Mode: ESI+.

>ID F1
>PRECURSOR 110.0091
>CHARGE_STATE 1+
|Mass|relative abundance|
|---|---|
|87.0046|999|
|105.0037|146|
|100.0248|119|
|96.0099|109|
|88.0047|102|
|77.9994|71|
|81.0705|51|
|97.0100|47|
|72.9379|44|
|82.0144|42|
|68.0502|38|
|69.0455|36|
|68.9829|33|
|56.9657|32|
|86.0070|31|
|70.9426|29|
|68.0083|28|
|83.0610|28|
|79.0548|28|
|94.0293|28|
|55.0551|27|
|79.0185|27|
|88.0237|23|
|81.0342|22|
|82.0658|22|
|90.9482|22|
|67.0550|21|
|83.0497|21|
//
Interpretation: Likely magnesium adduct ion: MgC3H4NO2+. (p = 0.94). tR 0.8 min.

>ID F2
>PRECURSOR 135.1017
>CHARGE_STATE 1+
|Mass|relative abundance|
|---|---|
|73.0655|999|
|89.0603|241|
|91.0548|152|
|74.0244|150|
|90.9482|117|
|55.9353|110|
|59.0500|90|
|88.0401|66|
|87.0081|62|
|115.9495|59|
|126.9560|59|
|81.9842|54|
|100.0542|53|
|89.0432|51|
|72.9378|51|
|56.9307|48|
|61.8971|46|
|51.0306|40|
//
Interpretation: Likely 2-(2-Ethoxyethoxy)ethanol, CCOCCOCCO (C6H14O3, [M+H]+). Likely class: Organooxygen compounds. (p = 0.80). tR 0.9 min.
Ranked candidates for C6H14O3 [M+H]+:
  2-(2-Ethoxyethoxy)ethanol, CCOCCOCCO 0.80
  not listed 0.20
Peaks:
  59.0500 = C3H7O+ loss of C3H8O2
  73.0655 = C4H9O+ (piece *CCOCC)
  89.0603 = C4H9O2+ loss of C2H6O

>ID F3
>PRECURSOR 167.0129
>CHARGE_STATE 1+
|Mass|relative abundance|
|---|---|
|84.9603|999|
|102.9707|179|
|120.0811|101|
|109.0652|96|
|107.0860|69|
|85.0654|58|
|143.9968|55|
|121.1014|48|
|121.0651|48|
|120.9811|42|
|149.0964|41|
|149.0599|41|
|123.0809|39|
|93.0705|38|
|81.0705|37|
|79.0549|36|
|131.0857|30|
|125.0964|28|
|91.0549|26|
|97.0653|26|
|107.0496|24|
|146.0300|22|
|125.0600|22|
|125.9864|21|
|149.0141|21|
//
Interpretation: Likely calcium adduct ion: CaC5H7N2O2+. (p = 0.54). tR 0.7 min.

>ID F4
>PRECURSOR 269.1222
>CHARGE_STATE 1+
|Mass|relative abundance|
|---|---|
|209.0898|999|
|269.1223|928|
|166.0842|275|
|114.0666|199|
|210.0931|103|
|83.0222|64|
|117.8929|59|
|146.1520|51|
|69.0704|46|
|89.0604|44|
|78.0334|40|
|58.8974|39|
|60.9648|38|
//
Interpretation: Best ion formula, uncertain: C9H18N4NaO4+. (p = 0.65). tR 0.8 min.
Ranked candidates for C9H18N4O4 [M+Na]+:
  CCOC(=O)C(N)CCCNC(=O)N(C)N=O (in silico) 0.12
  not listed 0.88
Peaks:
  69.0704 = C5H9+
  78.0334 = C5H4N+ loss of C4H14N3NaO4
  89.0604 = C4H9O2+ loss of C5H9N4NaO2
  114.0666 = C4H8N3O+ loss of C5H10NNaO3
  166.0842 = C7H13NNaO2+ loss of C2H5N3O2
  209.0898 = C8H14N2NaO3+ loss of CH4N2O
  269.1223 = C9H18N4NaO4+ (precursor)

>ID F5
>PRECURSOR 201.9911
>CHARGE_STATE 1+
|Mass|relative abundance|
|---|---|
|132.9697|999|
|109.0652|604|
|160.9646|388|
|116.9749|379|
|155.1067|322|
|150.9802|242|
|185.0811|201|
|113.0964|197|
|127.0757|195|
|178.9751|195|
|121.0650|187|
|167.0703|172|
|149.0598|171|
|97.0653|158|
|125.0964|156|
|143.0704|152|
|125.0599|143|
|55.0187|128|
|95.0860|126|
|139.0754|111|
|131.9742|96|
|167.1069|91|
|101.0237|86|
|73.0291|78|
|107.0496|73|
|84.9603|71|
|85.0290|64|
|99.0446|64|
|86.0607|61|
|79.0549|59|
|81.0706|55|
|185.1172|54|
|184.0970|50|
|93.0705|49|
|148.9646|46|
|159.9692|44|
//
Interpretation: Low-mass fragments fit 101.0237 C4H5O3+, 85.0290 C4H5O2+. No confident formula. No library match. tR 0.7 min.

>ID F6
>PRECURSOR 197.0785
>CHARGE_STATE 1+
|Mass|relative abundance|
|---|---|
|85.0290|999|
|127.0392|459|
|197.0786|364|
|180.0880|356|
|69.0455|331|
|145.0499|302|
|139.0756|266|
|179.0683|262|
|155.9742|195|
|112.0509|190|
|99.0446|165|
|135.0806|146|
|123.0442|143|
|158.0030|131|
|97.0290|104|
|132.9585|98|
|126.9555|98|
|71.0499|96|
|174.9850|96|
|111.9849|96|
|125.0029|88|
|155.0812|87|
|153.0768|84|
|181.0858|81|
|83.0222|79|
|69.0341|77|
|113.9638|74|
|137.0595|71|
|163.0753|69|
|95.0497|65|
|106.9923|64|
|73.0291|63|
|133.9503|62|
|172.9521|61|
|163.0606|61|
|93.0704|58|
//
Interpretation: Mass differences fit H2O to 179.0683. Low-mass fragments fit 145.0499 C6H9O4+, 127.0392 C6H7O3+, 123.0442 C7H7O2+, 112.0509 C4H6N3O+, 99.0446 C5H7O2+, 85.0290 C4H5O2+, 73.0291 C3H5O2+, 69.0341 C4H5O+. No confident formula. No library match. tR 0.8 min.

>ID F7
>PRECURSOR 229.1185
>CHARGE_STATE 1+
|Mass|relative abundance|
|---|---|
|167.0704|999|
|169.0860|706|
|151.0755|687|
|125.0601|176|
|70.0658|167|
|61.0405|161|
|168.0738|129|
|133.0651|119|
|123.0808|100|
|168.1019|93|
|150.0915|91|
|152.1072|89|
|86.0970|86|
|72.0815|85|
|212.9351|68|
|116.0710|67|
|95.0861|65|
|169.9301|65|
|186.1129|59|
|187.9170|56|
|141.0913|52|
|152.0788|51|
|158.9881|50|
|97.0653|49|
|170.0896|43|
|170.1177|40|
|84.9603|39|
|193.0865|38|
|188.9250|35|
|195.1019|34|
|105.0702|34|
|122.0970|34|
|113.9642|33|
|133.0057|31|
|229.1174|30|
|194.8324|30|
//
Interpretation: C10H17N2O4+; most likely C10H16N2O4 as [M+H]+. No structure assigned. (p = 0.79). tR 0.8 min.
Peaks:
  70.0658 = C4H8N+ loss of C6H9NO4
  72.0815 = C4H10N+ loss of C6H7NO4
  86.0970 = C5H12N+ loss of C5H5NO4
  95.0861 = C7H11+ loss of C3H6N2O4
  97.0653 = C6H9O+ loss of C4H8N2O3
  116.0710 = C5H10NO2+ loss of C5H7NO2
  123.0808 = C8H11O+ loss of C2H6N2O3
  125.0601 = C7H9O2+ loss of C3H8N2O2
  133.0651 = C9H9O+ loss of CH8N2O3
  141.0913 = C8H13O2+ loss of C2H4N2O2
  150.0915 = C9H12NO+ loss of CH5NO3
  151.0755 = C9H11O2+ loss of CH6N2O2
  152.1072 = C9H14NO+ loss of CH3NO3
  167.0704 = C9H11O3+ loss of CH6N2O
  168.1019 = C9H14NO2+ loss of CH3NO2
  169.0860 = C9H13O3+ loss of CH4N2O
  170.1177 = C9H16NO2+ loss of CHNO2
  186.1129 = C9H16NO3+ loss of HNCO
  229.1174 = C10H17N2O4+ (precursor)

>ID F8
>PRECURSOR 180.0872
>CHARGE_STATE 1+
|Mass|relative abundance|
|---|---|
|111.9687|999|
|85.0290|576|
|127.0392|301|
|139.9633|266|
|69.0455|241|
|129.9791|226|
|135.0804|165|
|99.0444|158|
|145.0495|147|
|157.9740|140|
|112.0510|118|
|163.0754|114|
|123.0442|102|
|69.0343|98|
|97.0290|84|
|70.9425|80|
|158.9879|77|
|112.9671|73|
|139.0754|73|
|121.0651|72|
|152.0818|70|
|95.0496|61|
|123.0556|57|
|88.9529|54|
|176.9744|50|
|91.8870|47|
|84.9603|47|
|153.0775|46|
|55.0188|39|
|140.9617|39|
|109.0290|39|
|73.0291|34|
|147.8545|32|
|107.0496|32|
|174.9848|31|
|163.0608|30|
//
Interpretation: C6H14NO5+; most likely C6H10O5 as [M+NH4]+. No structure assigned. Much of the strong signal is not assigned to this ion. tR 0.8 min.

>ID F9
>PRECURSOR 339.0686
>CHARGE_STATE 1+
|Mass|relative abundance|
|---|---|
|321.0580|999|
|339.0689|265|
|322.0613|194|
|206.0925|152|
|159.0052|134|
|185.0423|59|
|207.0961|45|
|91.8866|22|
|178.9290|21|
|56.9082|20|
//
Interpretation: C13H16NaO9+; most likely C13H16O9 as [M+Na]+. No structure assigned. tR 0.8 min.

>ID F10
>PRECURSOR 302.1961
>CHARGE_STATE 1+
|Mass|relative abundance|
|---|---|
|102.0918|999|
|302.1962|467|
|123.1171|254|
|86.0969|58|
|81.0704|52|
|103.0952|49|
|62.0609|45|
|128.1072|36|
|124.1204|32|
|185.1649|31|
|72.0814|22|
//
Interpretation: [M+H]+ of C15H27NO5; best candidate, uncertain: CC1(C)CC(OC(=O)CCC(=O)O)CC(C)(C)N1CCO. (p = 0.65). tR 0.8 min.
Ranked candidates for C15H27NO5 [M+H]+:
  CC1(C)CC(OC(=O)CCC(=O)O)CC(C)(C)N1CCO 0.65
  CC1(C)CC(O)CC(C)(C)N1CCOC(=O)CCC(=O)O 0.05
  CCON1C(C)(C)CC(OC(=O)CCC(=O)O)CC1(C)C 0.04
  CC(O)N1C(C)(C)CC(OC(=O)CCC(=O)O)CC1(C)C 0.03
  not listed 0.23
Peaks:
  62.0609 = C2H8NO+
  81.0704 = C6H9+
  86.0969 = C5H12N+
  102.0918 = C5H12NO+
  123.1171 = C9H15+ loss of C6H13NO5
  302.1962 = C15H28NO5+ (precursor)

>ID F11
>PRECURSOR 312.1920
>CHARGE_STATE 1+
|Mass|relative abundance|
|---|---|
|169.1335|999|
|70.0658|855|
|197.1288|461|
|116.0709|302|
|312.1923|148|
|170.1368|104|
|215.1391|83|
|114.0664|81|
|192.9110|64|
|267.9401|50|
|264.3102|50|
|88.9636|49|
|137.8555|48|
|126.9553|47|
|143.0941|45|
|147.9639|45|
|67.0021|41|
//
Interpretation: [M+H]+ of C15H25N3O4; a weak lead is Pro-Val-Pro, CC(C)C(NC(=O)C1CCCN1)C(=O)N1CCCC1C(=O)O or something close to it. (p = 0.60). tR 0.8 min.
Ranked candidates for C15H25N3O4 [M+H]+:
  Pro-Val-Pro, CC(C)C(NC(=O)C1CCCN1)C(=O)N1CCCC1C(=O)O 0.60
  Val-pro-pro, CC(C)C(N)C(=O)N1CCCC1C(=O)N1CCCC1C(=O)O 0.06
  not listed 0.34
Peaks:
  67.0021 = H3O4+
  70.0658 = C4H8N+
  114.0664 = C4H8N3O+ loss of C11H18O3
  116.0709 = C5H10NO2+ loss of C10H16N2O2
  169.1335 = C9H17N2O+ loss of C6H9NO3
  197.1288 = C10H17N2O2+ loss of C5H9NO2
  215.1391 = C10H19N2O3+ loss of C5H7NO
  312.1923 = C15H26N3O4+ (precursor)

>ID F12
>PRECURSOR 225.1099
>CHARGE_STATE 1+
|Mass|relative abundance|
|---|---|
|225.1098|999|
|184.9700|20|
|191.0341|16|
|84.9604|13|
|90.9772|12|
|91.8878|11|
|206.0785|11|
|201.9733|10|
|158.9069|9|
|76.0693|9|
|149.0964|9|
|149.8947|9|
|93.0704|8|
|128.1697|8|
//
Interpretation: The ion is C10H18NaO4+. Another ion of the same compound would help confirm this. tR 0.7 min.

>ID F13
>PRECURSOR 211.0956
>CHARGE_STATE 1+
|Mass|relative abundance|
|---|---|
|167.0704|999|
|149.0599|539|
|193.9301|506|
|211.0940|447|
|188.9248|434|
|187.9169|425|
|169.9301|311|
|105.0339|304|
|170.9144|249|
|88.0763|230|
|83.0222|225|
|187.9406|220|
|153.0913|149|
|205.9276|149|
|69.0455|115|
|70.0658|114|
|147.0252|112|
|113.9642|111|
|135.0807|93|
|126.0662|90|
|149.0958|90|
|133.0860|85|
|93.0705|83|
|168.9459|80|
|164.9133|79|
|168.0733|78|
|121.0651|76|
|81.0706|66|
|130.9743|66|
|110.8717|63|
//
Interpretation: Low-mass fragments fit 135.0807 C9H11O+, 133.0860 C6H13O3+, 126.0662 C5H8N3O+, 121.0651 C8H9O+, 93.0705 C7H9+, 88.0763 C4H10NO+, 70.0658 C4H8N+. No confident formula. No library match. tR 0.8 min.

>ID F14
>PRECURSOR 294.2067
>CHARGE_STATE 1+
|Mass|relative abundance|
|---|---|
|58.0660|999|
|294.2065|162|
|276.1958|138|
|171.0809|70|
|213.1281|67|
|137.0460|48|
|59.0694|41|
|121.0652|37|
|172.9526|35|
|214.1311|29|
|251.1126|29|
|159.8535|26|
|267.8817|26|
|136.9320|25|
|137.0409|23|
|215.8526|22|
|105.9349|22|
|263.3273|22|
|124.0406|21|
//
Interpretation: C17H28NO3+; most likely C17H27NO3 as [M+H]+. No structure assigned. A better scan would help confirm this. (p = 0.81). tR 0.8 min.
Ranked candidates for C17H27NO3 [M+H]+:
  CC1=C2CCC(C)(O)C2C2OC(=O)C(CN(C)C)C2CC1 0.19
  DMAPT, CC1=CCCC2(C)OC2C2OC(=O)C(CN(C)C)C2CC1 0.09
  CCNCC1C(=O)OC2C1CCC(C)=CCCC1(C)OC21 0.03
  not listed 0.69
Peaks:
  58.0660 = C3H8N+
  213.1281 = C15H17O+ loss of C2H11NO2
  276.1958 = C17H26NO2+ loss of H2O
  294.2065 = C17H28NO3+ (precursor)

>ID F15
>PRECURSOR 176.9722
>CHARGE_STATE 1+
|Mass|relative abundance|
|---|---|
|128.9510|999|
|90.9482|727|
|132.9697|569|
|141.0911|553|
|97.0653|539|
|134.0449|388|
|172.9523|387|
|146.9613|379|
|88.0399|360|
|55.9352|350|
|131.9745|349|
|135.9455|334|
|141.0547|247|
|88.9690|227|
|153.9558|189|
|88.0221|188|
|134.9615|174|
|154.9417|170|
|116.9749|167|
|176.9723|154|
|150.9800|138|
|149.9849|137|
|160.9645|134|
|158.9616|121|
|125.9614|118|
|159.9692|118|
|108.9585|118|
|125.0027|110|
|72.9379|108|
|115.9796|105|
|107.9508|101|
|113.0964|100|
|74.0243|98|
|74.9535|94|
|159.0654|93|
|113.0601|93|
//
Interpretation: Reads as inorganic or metal-containing ion. (p = 0.80). tR 0.8 min.

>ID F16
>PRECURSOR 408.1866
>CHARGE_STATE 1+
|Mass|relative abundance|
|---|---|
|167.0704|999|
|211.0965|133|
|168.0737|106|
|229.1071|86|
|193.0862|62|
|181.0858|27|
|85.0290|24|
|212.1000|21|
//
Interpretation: [M+NH4]+ of C17H26O10; a weak lead is COc1cc(CC(O)CO)cc(OC)c1OC1OC(CO)C(O)C(O)C1O or something close to it. (p = 0.53). tR 0.8 min.
Ranked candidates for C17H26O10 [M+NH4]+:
  COc1cc(CC(O)CO)cc(OC)c1OC1OC(CO)C(O)C(O)C1O 0.53
  Todatriol glucoside, COc1cc(CC(O)COC2OC(CO)C(O)C(O)C2O)cc(O)c1OC 0.10
  COc1cc(CC(O)COC2OC(CO)C(O)C(O)C2O)cc(OC)c1O 0.06
  not listed 0.31
Peaks:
  167.0704 = C9H11O3+
  193.0862 = C11H13O3+
  211.0965 = C11H15O4+ loss of C6H15NO6
  229.1071 = C11H17O5+ loss of C6H13NO5

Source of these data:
Species named by the depositors: Homo sapiens
Acquired on: Q Exactive
Study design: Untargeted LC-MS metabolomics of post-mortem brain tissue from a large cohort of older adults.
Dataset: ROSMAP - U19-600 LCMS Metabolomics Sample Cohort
Keywords: brain
